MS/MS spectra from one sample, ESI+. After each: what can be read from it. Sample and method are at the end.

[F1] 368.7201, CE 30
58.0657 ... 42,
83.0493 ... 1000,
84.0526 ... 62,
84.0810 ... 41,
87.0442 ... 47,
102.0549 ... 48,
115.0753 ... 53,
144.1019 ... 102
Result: Small ions: 144.1019 C7H14NO2+, 115.0753 C6H11O2+, 83.0493 C5H7O+. No confident formula. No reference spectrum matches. The spectrum may be mixed. Elutes at 7.8 min.

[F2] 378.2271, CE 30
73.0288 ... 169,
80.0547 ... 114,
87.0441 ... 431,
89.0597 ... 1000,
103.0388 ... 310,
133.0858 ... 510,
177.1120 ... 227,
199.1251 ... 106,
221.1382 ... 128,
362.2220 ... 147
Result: Ranked ion formulas (unconfirmed): C21H32NO5+, score 0.68. Assuming C21H32NO5+: main product ions: 103.0388 C4H7O3+, 87.0441 C4H7O2+, 73.0288 C3H5O2+. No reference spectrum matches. The spectrum may be mixed. Elutes at 7.8 min.

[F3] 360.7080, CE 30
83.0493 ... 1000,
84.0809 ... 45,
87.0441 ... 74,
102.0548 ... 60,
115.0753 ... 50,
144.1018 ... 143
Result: Small ions: 144.1018 C7H14NO2+, 115.0753 C6H11O2+, 102.0548 C4H8NO2+, 87.0441 C4H7O2+, 83.0493 C5H7O+. No confident formula. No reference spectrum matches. The spectrum may be mixed. Elutes at 7.8 min.

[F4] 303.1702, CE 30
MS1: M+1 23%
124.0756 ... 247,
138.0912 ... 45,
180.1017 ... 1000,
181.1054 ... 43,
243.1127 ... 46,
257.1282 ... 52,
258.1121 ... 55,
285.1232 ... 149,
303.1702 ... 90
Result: Ion formula probably C17H23N2O3+. Estimated probability 0.75. Elutes at 7.8 min.
Peaks: 303.1702 C17H23N2O3+ precursor; 258.1121 C15H16NO3+; 257.1282 C15H17N2O2+; 243.1127 C14H15N2O2+; 180.1017 C10H14NO2+; 138.0912 C8H12NO+; 124.0756 C7H10NO+

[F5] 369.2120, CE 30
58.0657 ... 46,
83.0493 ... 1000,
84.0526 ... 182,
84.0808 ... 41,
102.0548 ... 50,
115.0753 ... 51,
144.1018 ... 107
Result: Ion formula probably C16H33O9+. This ion alone may not settle the call. Estimated probability 0.64. The spectrum may be mixed. Elutes at 7.8 min.
Peaks: 115.0753 C6H11O2+; 83.0493 C5H7O+

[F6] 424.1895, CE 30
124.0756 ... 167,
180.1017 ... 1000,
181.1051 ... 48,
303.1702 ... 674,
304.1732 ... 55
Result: Ranked ion formulas (unconfirmed): C20H30N3O5S+, score 0.54. If right, neutral C20H29N3O5S, [M+H]+. Assuming C20H30N3O5S+: fragments: 303.1702 C17H23N2O3+, 180.1017 C10H14NO2+, 124.0756 C7H10NO+. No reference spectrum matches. Elutes at 7.8 min.

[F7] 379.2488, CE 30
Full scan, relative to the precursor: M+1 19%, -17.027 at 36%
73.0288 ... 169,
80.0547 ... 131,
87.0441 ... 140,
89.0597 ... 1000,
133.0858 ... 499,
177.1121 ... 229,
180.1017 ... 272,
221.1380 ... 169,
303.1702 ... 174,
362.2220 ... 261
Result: Reads as multiply charged ion. This ion alone may not settle the call. Estimated probability 0.90. Elutes at 7.9 min.

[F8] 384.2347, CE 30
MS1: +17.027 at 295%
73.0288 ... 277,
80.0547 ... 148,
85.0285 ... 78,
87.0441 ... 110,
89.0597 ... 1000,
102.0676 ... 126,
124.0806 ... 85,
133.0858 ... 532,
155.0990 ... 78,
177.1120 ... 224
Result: Reads as multiply charged ion. This ion alone may not settle the call. Estimated probability 0.90. Elutes at 7.9 min.

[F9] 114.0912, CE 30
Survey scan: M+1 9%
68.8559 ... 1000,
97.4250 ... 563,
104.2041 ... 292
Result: Ion formula probably C6H12NO+. A better scan would help confirm this. Some main peaks are unassigned, so the spectrum may be mixed. Elutes at 7.9 min.

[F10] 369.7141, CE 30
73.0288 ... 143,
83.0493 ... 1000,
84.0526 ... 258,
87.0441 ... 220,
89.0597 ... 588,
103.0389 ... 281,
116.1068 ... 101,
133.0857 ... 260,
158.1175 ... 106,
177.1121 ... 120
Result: Small ions: 158.1175 C8H16NO2+, 116.1068 C6H14NO+, 103.0389 C4H7O3+, 89.0597 C4H9O2+, 87.0441 C4H7O2+, 83.0493 C5H7O+, 73.0288 C3H5O2+. No confident formula. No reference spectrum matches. The spectrum may be mixed. Elutes at 7.9 min.

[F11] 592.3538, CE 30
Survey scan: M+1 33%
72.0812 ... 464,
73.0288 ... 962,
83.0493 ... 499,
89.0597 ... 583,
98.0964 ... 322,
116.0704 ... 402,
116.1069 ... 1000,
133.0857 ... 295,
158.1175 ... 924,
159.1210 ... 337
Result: Ranked ion formulas (unconfirmed): C25H54NO14+, score 0.72. Assuming C25H54NO14+: main product ions: 158.1175 C8H16NO2+, 89.0597 C4H9O2+, 83.0493 C5H7O+, 73.0288 C3H5O2+. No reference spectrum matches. Elutes at 7.9 min.

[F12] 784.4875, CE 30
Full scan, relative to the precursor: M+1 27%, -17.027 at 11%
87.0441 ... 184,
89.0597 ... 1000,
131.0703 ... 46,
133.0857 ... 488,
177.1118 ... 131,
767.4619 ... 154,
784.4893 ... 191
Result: Likely HO-PEG17-OH, OCCOCCOCCOCCOCCOCCOCCOCCOCCOCCOCCOCCOCCOCCOCCOCCOCCO (C34H70O18, [M+NH4]+). Likely class: Organooxygen compounds. Estimated probability 0.86. Elutes at 7.9 min.
Peaks: 784.4893 C34H74NO18+ precursor; 767.4619 C34H71O18+; 177.1118 C8H17O4+ (piece *CCOCCOCCOCCO); 131.0703 C6H11O3+; 89.0597 C4H9O2+ (piece *CCOCCO); 87.0441 C4H7O2+
Chance of each structure for C34H70O18 [M+NH4]+: HO-PEG17-OH, OCCOCCOCCOCCOCCOCCOCCOCCOCCOCCOCCOCCOCCOCCOCCOCCOCCO: 0.86; something else: 0.14

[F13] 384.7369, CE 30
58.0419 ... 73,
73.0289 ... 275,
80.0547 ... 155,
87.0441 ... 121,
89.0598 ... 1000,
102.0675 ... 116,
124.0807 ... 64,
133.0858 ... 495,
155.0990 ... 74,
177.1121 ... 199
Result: Small ions: 89.0598 C4H9O2+, 87.0441 C4H7O2+, 73.0289 C3H5O2+. No confident formula. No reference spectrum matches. The spectrum may be mixed. Elutes at 7.9 min.

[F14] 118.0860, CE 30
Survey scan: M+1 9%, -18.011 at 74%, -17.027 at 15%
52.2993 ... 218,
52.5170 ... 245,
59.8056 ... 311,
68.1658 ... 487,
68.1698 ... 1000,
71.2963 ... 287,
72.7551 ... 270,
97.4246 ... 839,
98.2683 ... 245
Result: Ion formula probably C5H12NO2+. A better scan would help confirm this. Some main peaks are unassigned, so the spectrum may be mixed. Elutes at 7.9 min.

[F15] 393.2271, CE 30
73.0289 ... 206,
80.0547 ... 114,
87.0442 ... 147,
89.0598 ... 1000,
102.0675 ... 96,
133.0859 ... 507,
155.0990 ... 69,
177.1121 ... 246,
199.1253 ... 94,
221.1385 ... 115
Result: [2M+H]+ of C11H16O3; best candidate, uncertain: Loliolide, CC1(C)CC(O)CC2(C)OC(=O)C=C12. This ion alone may not settle the call. Estimated probability 0.65. The spectrum may be mixed. Elutes at 7.9 min.
Peaks: 87.0442 C4H7O2+; 73.0289 C3H5O2+

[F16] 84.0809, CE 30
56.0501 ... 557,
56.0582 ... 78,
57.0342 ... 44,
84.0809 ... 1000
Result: Ion C5H10N+, likely [M+H]+ of C5H9N; structure open. Estimated probability 0.77. The spectrum may be mixed. Elutes at 7.9 min.
Peaks: 84.0809 C5H10N+ precursor; 56.0501 C3H6N+
Chance of each structure for C5H9N [M+H]+: Pentanenitrile, CCCCC#N: 0.33; 2-Methylbutyronitrile, CCC(C)C#N: 0.07; something else: 0.60

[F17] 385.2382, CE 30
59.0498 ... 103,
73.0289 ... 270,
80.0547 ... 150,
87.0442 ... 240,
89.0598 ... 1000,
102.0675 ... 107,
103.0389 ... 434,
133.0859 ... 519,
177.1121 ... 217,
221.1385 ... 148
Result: Small ions: 103.0389 C4H7O3+, 89.0598 C4H9O2+, 87.0442 C4H7O2+, 73.0289 C3H5O2+. No confident formula. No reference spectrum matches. The spectrum may be mixed. Elutes at 7.9 min.

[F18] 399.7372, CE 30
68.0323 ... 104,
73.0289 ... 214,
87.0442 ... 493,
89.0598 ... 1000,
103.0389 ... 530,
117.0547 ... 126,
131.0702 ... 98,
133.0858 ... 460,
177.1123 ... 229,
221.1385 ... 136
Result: Small ions: 131.0702 C6H11O3+, 117.0547 C5H9O3+, 103.0389 C4H7O3+, 89.0598 C4H9O2+, 87.0442 C4H7O2+, 73.0289 C3H5O2+. No confident formula. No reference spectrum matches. The spectrum may be mixed. Elutes at 7.9 min.

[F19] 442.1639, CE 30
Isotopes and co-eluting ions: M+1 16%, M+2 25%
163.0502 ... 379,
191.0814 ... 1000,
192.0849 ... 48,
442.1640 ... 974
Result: Tentatively O=c1[nH]c2cc(O)ccc2n1CCCN1CCC(n2c(=O)[nH]c3cc(Cl)ccc32)CC1 or a related isomer (C22H24ClN5O3, [M+H]+). Likely class: Benzimidazoles. Estimated probability 0.52. Elutes at 7.9 min.
Peaks: 442.1640 C22H25ClN5O3+ precursor; 191.0814 C10H11N2O2+; 163.0502 C8H7N2O2+
Chance of each structure for C22H24ClN5O3 [M+H]+: O=c1[nH]c2cc(O)ccc2n1CCCN1CCC(n2c(=O)[nH]c3cc(Cl)ccc32)CC1: 0.39; O=c1[nH]c2ccc(O)cc2n1CCCN1CCC(n2c(=O)[nH]c3cc(Cl)ccc32)CC1: 0.21; O=c1[nH]c2cccc(O)c2n1CCCN1CCC(n2c(=O)[nH]c3cc(Cl)ccc32)CC1: 0.10; something else: 0.30

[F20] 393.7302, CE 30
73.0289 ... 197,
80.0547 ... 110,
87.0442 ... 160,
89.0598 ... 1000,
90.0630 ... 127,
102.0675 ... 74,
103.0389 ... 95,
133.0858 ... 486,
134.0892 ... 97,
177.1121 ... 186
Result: Small ions: 103.0389 C4H7O3+, 89.0598 C4H9O2+, 87.0442 C4H7O2+, 73.0289 C3H5O2+. No confident formula. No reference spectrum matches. The spectrum may be mixed. Elutes at 7.9 min.

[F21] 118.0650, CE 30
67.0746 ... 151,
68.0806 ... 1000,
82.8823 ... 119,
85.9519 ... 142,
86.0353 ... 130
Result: Ion formula probably C8H8N+. May be an in-source fragment. Some main peaks are unassigned, so the spectrum may be mixed. The spectrum may be mixed. Elutes at 7.9 min.

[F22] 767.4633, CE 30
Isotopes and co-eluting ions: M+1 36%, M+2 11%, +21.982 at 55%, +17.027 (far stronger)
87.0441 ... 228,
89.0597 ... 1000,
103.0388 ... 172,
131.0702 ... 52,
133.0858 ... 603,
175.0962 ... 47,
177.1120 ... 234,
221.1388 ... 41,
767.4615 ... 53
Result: Likely HO-PEG17-OH, OCCOCCOCCOCCOCCOCCOCCOCCOCCOCCOCCOCCOCCOCCOCCOCCOCCO (C34H70O18, [M+H]+). Likely class: Organooxygen compounds. Estimated probability 0.79. Elutes at 8.0 min.
Peaks: 767.4615 C34H71O18+ precursor; 221.1388 C10H21O5+ (piece *CCOCCOCCOCCOCCO); 177.1120 C8H17O4+ (piece *CCOCCOCCOCCO); 175.0962 C8H15O4+; 131.0702 C6H11O3+; 103.0388 C4H7O3+; 89.0597 C4H9O2+ (piece *CCOCCO); 87.0441 C4H7O2+
Chance of each structure for C34H70O18 [M+H]+: HO-PEG17-OH, OCCOCCOCCOCCOCCOCCOCCOCCOCCOCCOCCOCCOCCOCCOCCOCCOCCO: 0.79; something else: 0.21

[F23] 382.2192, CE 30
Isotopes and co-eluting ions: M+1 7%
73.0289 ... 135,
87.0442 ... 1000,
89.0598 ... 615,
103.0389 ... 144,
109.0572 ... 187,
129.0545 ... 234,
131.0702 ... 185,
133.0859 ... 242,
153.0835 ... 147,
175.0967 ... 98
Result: Small ions: 131.0702 C6H11O3+, 129.0545 C6H9O3+, 103.0389 C4H7O3+, 89.0598 C4H9O2+, 87.0442 C4H7O2+, 73.0289 C3H5O2+. No confident formula. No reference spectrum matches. Elutes at 8.0 min.

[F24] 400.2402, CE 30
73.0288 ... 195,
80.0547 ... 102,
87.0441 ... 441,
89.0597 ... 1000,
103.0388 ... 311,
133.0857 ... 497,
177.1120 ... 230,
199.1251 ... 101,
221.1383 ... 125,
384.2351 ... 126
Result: Small ions: 103.0388 C4H7O3+, 89.0597 C4H9O2+, 87.0441 C4H7O2+, 73.0288 C3H5O2+. No confident formula. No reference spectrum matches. The spectrum may be mixed. Elutes at 8.0 min.

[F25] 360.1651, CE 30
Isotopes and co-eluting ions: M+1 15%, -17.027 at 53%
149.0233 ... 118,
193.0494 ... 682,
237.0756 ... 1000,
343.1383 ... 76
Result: Ion C16H26NO8+, likely [M+NH4]+ of C16H22O8; structure open. Some main peaks are unassigned, so the spectrum may be mixed. Elutes at 8.0 min.

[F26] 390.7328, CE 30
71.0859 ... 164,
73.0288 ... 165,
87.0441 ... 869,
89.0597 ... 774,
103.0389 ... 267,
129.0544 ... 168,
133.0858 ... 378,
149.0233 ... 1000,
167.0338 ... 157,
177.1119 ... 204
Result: Small ions: 129.0544 C6H9O3+, 103.0389 C4H7O3+, 89.0597 C4H9O2+, 87.0441 C4H7O2+, 73.0288 C3H5O2+, 71.0859 C5H11+. No confident formula. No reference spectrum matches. The spectrum may be mixed. Elutes at 8.0 min.

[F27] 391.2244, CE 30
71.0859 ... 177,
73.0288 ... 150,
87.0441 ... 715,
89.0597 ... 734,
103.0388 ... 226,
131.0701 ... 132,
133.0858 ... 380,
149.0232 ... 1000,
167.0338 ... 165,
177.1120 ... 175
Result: Ranked ion formulas (unconfirmed): C19H36O6P+, score 0.60; C20H36ClO5+, score 0.20. If right, neutral C19H35O6P, [M+H]+. Assuming C19H36O6P+: fragments: 149.0232 C8H5O3+, 131.0701 C6H11O3+, 103.0388 C4H7O3+, 89.0597 C4H9O2+, 87.0441 C4H7O2+, 73.0288 C3H5O2+, 71.0859 C5H11+. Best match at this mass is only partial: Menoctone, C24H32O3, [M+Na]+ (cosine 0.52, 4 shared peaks). The spectrum may be mixed. Elutes at 8.0 min.

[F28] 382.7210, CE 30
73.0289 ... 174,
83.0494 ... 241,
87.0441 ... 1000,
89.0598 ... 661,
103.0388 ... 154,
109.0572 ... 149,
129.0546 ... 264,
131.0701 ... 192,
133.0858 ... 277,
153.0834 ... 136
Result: Small ions: 131.0701 C6H11O3+, 129.0546 C6H9O3+, 103.0388 C4H7O3+, 89.0598 C4H9O2+, 87.0441 C4H7O2+, 83.0494 C5H7O+, 73.0289 C3H5O2+. No confident formula. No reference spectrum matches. The spectrum may be mixed. Elutes at 8.0 min.

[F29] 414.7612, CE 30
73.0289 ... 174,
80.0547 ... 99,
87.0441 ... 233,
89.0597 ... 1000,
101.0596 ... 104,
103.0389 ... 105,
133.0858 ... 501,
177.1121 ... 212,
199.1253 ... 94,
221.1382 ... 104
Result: Small ions: 103.0389 C4H7O3+, 101.0596 C5H9O2+, 89.0597 C4H9O2+, 87.0441 C4H7O2+, 73.0289 C3H5O2+. No confident formula. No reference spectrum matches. The spectrum may be mixed. Elutes at 8.0 min.

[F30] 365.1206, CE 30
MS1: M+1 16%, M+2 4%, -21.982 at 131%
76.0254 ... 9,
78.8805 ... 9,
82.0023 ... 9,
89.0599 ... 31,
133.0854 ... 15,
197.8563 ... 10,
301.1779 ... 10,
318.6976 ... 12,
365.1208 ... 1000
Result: Ion formula probably C16H22NaO8+. A better scan would help confirm this. Estimated probability 0.69. Elutes at 8.0 min.
Peaks: 365.1208 C16H22NaO8+ precursor; 89.0599 C4H9O2+

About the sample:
Instrument: Thermo Scientific Q Exactive Plus
